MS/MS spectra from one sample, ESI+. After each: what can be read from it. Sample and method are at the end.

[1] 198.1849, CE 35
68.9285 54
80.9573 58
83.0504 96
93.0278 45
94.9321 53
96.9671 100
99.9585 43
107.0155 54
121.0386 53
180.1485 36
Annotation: Ion formula probably C12H24NO+. Much of the strong signal is not assigned to this ion. RT = 69.6 min

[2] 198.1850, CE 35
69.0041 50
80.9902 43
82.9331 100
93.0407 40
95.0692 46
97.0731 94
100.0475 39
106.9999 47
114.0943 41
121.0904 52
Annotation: Ion formula probably C12H24NO+. Much of the strong signal is not assigned to this ion. The spectrum may be mixed. RT = 70.0 min

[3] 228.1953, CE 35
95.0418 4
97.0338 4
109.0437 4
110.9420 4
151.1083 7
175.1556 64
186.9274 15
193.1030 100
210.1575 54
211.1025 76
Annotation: Ion formula probably C13H26NO2+. A better scan would help confirm this. Much of the strong signal is not assigned to this ion. RT = 70.0 min

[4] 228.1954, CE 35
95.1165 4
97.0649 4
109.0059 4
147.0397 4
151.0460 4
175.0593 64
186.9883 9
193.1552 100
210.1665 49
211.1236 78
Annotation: Ion formula probably C13H26NO2+. A better scan would help confirm this. Much of the strong signal is not assigned to this ion. RT = 70.0 min

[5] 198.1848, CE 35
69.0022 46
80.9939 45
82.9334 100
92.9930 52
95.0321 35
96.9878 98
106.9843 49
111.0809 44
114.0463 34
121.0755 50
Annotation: Ion formula probably C12H24NO+. A better scan would help confirm this. Much of the strong signal is not assigned to this ion. RT = 70.1 min

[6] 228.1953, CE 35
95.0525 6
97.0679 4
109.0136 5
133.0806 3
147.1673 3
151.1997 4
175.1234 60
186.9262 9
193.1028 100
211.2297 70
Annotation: Ion formula probably C13H26NO2+. Much of the strong signal is not assigned to this ion. The spectrum may be mixed. RT = 70.4 min

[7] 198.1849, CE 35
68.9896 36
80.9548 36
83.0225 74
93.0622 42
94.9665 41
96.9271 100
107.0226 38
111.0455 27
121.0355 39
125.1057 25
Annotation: Ion formula probably C12H24NO+. Much of the strong signal is not assigned to this ion. RT = 70.5 min

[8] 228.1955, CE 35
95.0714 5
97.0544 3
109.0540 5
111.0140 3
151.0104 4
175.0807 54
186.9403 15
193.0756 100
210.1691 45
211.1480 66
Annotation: Ion formula probably C13H26NO2+. Much of the strong signal is not assigned to this ion. RT = 70.5 min

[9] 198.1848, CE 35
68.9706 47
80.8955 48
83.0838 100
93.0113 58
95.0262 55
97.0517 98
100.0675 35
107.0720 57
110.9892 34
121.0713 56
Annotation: Ion formula probably C12H24NO+. Much of the strong signal is not assigned to this ion. RT = 70.9 min

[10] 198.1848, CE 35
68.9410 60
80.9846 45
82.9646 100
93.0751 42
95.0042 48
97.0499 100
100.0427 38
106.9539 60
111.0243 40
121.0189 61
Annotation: Ion formula probably C12H24NO+. Much of the strong signal is not assigned to this ion. RT = 71.3 min

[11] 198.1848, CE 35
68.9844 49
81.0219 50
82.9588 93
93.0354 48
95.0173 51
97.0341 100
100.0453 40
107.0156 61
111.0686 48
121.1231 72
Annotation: Ion formula probably C12H24NO+. A better scan would help confirm this. Much of the strong signal is not assigned to this ion. The spectrum may be mixed. RT = 71.3 min

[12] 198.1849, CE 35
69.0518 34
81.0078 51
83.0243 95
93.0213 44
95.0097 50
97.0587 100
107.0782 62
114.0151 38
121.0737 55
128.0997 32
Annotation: No annotation. RT = 71.8 min

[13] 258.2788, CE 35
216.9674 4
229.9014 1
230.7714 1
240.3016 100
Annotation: Ion formula probably C16H36NO+. Much of the strong signal is not assigned to this ion. RT = 71.8 min

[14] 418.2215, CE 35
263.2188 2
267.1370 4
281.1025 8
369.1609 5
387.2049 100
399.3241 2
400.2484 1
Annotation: Tentative formulas, best first: C23H32NO6+, score 0.61. If C23H32NO6+: assigned ions: 281.1025 C14H17O6+, 267.1370 C18H19O2+. RT = 72.4 min

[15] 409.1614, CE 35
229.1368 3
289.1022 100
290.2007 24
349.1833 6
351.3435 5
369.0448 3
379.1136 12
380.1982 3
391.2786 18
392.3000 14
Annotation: Ion formula probably C22H26NaO6+. RT = 72.6 min

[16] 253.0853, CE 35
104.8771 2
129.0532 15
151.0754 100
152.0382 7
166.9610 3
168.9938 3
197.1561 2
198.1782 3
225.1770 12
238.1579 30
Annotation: Tentative formulas, best first: C16H13O3+, score 0.10. RT = 73.0 min

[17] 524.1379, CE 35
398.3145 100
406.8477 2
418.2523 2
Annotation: Likely multiply charged ion. Another ion of the same compound would help confirm this. RT = 73.0 min

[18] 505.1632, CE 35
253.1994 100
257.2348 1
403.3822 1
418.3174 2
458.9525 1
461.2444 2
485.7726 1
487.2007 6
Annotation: Tentative formulas, best first: C24H29N2O8S+, score 0.14. RT = 73.2 min

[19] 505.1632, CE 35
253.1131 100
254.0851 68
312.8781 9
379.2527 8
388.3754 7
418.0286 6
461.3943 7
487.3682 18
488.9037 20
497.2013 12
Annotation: Tentative formulas, best first: C24H29N2O8S+, score 0.12. RT = 73.3 min

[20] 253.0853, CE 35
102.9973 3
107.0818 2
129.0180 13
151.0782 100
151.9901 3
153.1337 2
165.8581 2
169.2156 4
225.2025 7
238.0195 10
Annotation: Tentative formulas, best first: C8H17N2O5S+, score 0.31. RT = 73.5 min

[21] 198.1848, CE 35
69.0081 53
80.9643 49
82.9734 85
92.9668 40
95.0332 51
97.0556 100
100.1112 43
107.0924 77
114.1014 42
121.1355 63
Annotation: No annotation. RT = 73.7 min

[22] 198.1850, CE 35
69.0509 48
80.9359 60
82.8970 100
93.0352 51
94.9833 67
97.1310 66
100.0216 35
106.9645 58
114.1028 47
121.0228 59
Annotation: Ion formula probably C12H24NO+. A better scan would help confirm this. Much of the strong signal is not assigned to this ion. RT = 73.8 min

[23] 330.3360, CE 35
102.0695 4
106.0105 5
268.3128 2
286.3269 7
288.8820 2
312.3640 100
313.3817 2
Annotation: Ion formula probably C20H44NO2+. Much of the strong signal is not assigned to this ion. RT = 73.9 min

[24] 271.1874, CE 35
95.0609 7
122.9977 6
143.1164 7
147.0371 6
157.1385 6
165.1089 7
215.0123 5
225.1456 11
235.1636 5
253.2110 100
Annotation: Neutral losses: C2H6O to 225.1456. RT = 73.9 min

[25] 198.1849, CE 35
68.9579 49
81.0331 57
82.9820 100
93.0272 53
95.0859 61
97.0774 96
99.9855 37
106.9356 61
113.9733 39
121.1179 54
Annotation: Ion formula probably C12H24NO+. A better scan would help confirm this. Much of the strong signal is not assigned to this ion. The spectrum may be mixed. RT = 74.1 min

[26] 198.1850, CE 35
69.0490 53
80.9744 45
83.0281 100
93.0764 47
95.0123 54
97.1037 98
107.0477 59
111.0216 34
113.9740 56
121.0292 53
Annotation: Ion formula probably C12H24NO+. Much of the strong signal is not assigned to this ion. RT = 74.1 min

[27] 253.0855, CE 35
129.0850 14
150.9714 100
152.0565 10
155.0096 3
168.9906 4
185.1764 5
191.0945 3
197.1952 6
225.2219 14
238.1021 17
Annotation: Ion formula probably C16H13O3+. A better scan would help confirm this. Much of the strong signal is not assigned to this ion. RT = 74.3 min

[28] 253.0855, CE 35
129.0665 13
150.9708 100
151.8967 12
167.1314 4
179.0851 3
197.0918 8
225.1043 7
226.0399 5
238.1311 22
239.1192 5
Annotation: Ion formula probably C16H13O3+. A better scan would help confirm this. RT = 74.4 min

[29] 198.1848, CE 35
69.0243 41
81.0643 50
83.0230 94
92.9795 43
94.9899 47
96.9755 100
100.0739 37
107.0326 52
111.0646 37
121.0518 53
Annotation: Ion formula probably C12H24NO+. Much of the strong signal is not assigned to this ion. RT = 74.5 min

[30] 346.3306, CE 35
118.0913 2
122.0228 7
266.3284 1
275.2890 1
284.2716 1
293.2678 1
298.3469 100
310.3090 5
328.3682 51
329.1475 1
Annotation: Ion formula probably C20H44NO3+. RT = 74.5 min

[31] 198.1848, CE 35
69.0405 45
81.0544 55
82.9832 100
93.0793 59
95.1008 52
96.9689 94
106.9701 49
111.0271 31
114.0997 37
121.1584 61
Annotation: Ion formula probably C12H24NO+. Much of the strong signal is not assigned to this ion. RT = 74.6 min

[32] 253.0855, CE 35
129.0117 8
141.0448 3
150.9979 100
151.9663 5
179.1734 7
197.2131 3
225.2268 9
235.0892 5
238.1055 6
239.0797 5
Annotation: Ion formula probably C16H13O3+. A better scan would help confirm this. Much of the strong signal is not assigned to this ion. RT = 74.7 min

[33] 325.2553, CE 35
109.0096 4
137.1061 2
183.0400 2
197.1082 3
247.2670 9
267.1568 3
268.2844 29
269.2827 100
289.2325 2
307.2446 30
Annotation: Ion formula probably C20H37OS+. Another ion of the same compound would help confirm this. The spectrum may be mixed. RT = 74.8 min

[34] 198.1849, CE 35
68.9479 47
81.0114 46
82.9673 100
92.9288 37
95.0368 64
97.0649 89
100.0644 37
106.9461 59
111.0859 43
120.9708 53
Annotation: Ion formula probably C12H24NO+. Much of the strong signal is not assigned to this ion. The spectrum may be mixed. RT = 74.9 min

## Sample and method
Instrument: LTQ-FT (Thermo Fisher Scientific)
Sample: blank injection
Project: LC-MS analysis of parsley
Accession: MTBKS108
